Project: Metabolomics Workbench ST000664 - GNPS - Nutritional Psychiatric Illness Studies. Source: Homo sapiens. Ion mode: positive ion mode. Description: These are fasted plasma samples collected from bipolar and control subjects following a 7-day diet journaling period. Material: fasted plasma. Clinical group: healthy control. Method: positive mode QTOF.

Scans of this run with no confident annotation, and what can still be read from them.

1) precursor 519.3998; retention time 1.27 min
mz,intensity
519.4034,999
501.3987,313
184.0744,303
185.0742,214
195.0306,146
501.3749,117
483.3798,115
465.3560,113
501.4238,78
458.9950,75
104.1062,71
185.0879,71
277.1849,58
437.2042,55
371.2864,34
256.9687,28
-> Losses from the precursor: 2 H2O to 483.3798. By mass alone: 104.1062 C5H14NO+. Commonly read as 104.1062 (choline), though other structures fit.

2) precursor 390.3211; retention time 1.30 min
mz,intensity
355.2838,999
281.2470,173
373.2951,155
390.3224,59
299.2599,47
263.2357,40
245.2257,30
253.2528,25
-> Ion C21H44NO5+, likely [M+NH4]+ of C21H40O5; structure open.
Fragment ions: 390.3224 C21H44NO5+ (precursor) | 373.2951 C21H41O5+ | 355.2838 C21H39O4+ | 299.2599 C18H35O3+ | 281.2470 C18H33O2+

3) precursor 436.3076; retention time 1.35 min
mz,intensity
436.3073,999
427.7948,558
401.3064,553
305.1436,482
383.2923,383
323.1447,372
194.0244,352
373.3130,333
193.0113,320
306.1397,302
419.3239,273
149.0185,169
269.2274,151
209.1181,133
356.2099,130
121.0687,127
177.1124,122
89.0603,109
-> By mass alone: 89.0603 C4H9O2+. Commonly read as 89.0603 (polyethylene glycol unit), though other structures fit.

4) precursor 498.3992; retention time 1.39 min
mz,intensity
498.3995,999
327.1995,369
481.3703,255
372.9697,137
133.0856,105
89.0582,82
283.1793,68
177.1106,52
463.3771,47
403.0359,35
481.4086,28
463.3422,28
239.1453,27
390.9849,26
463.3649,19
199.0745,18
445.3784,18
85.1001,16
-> Composition C25H56NO8+; not identified further. This scan alone may not settle the call.

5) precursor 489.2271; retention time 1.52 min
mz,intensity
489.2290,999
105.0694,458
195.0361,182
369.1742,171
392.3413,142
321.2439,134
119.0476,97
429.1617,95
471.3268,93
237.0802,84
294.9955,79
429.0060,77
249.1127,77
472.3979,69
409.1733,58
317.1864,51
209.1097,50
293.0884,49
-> By mass alone: 105.0694 C8H9+.

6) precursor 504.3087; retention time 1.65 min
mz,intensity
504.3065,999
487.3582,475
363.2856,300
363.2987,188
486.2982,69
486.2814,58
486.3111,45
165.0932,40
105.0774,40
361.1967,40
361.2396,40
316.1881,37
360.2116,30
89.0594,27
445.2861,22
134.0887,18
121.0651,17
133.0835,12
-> Tentative composition C25H47NO7P+.

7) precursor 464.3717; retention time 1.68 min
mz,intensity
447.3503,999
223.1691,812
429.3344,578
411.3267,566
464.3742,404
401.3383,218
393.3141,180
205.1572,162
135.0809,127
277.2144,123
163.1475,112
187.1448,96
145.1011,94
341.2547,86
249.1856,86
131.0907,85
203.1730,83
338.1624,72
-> Ion C28H50NO4+, likely [M+NH4]+ of C28H46O4; structure open.
Fragment ions: 464.3742 C28H50NO4+ (precursor) | 429.3344 C28H45O3+ | 411.3267 C28H43O2+ | 393.3141 C28H41O+ | 249.1856 C16H25O2+ | 223.1691 C14H23O2+ | 163.1475 C12H19+ | 145.1011 C11H13+ | 135.0809 C9H11O+

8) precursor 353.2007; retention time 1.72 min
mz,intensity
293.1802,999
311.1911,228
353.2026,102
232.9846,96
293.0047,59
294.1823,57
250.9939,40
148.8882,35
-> Losses from the precursor: C2H2O to 311.1911, C2H4O2 to 293.1802.

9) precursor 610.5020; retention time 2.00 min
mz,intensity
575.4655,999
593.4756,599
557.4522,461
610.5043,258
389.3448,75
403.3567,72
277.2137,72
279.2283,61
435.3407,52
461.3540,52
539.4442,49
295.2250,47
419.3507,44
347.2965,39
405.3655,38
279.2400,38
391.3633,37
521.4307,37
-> Ion C36H68NO6+, likely [M+NH4]+ of C36H64O6; structure open. This scan alone may not settle the call.
Fragment ions: 610.5043 C36H68NO6+ (precursor) | 593.4756 C36H65O6+ | 575.4655 C36H63O5+ | 539.4442 C36H59O3+ | 419.3507 C27H47O3+ | 403.3567 C27H47O2+ | 295.2250 C18H31O3+

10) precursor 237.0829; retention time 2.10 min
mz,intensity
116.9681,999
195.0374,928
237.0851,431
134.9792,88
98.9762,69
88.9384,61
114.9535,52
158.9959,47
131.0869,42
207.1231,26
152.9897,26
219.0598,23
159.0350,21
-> Probably not a sample metabolite as such: calcium adduct ion, CaC8H21O3S+.

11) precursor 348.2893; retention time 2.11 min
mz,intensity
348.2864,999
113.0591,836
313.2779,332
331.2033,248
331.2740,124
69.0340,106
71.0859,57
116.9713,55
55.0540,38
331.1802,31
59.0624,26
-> Tentative formulas, best first: C22H38NO2+ (61% of fragment height). The first would be C22H37NO2 as [M+H]+. Assuming C22H38NO2+: fragments: 113.0591 C6H9O2+, 71.0859 C5H11+, 69.0340 C4H5O+, 55.0540 C4H7+.

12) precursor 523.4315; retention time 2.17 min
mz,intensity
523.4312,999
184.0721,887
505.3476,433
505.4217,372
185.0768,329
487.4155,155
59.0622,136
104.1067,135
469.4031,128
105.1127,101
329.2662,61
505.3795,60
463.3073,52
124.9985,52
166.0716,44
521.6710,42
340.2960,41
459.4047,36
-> Losses from the precursor: H2O to 505.4217. By mass alone: 105.1127 C3H13N4+, 104.1067 C5H14NO+. Commonly read as 104.1067 (choline), though other structures fit.

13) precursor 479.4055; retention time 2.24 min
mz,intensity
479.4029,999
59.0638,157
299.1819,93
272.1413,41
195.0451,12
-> Tentative composition C25H55N2O6+. This ion alone may not settle the call.

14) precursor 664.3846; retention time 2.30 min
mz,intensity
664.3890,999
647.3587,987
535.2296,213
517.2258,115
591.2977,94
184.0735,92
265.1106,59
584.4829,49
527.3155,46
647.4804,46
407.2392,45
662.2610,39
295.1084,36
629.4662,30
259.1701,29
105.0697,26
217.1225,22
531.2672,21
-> Losses from the precursor: NH3 to 647.3587.

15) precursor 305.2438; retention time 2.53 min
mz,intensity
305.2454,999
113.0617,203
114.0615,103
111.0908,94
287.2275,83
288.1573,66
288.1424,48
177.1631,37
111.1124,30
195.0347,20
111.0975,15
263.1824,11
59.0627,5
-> Tentative composition C18H34NaO2+. This ion alone may not settle the call.

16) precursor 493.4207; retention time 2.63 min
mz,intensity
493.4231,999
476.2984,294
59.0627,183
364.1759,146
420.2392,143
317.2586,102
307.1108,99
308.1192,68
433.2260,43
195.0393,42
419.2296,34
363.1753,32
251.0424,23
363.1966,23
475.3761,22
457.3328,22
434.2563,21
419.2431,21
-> Tentative composition C26H57N2O6+. This ion alone may not settle the call.

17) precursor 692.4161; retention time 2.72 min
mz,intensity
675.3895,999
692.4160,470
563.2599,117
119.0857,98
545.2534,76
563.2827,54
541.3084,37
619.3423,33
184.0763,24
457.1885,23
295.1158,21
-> Losses from the precursor: NH3 to 675.3895. By mass alone: 119.0857 C9H11+.

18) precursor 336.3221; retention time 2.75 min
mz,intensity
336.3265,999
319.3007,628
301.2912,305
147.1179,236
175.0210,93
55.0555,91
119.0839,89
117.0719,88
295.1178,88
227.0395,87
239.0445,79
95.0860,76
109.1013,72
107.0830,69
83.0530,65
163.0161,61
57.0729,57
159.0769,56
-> By mass alone: 109.1013 C8H13+, 95.0860 C7H11+.

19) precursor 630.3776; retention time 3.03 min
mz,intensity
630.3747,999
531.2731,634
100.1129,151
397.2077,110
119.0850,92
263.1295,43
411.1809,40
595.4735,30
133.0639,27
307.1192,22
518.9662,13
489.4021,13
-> Tentative formulas, best first: C32H57NO9P+ (77% of fragment height). By mass alone: 119.0850 C9H11+, 100.1129 C6H14N+.

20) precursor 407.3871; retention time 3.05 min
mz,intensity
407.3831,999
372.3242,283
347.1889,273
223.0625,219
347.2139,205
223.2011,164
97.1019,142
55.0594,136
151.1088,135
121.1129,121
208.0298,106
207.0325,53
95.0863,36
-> By mass alone: 97.1019 C7H13+, 95.0863 C7H11+.

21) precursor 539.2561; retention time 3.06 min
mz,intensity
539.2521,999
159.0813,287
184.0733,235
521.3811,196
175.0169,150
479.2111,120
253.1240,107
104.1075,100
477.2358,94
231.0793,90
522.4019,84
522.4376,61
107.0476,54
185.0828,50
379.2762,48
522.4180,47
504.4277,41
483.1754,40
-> By mass alone: 104.1075 C5H14NO+. Commonly read as 104.1075 (choline), though other structures fit.

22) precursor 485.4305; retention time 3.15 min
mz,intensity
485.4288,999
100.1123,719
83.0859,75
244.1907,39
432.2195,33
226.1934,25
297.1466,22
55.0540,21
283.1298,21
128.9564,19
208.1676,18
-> Tentative formulas, best first: C28H57N2O4+ (59% of fragment height). By mass alone: 100.1123 C6H14N+, 83.0859 C6H11+.

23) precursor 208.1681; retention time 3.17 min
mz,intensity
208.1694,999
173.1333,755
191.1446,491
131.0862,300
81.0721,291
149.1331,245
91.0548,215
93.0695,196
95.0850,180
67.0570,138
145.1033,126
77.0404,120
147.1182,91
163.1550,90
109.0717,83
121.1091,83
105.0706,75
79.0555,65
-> Tentative composition C13H22NO+. This ion alone may not settle the call.
Fragment ions: 208.1694 C13H22NO+ (precursor) | 173.1333 C13H17+ | 149.1331 C11H17+ | 131.0862 C10H11+ | 105.0706 C8H9+ | 95.0850 C7H11+ | 93.0695 C7H9+ | 91.0548 C7H7+

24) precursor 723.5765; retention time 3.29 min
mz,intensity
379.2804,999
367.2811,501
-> Tentative formulas, best first: C38H79N2O10+ (88% of fragment height).

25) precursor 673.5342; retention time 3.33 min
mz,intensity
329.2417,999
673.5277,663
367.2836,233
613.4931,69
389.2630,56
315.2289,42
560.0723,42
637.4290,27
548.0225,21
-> Tentative formulas, best first: C37H73N2O8+ (76% of fragment height).
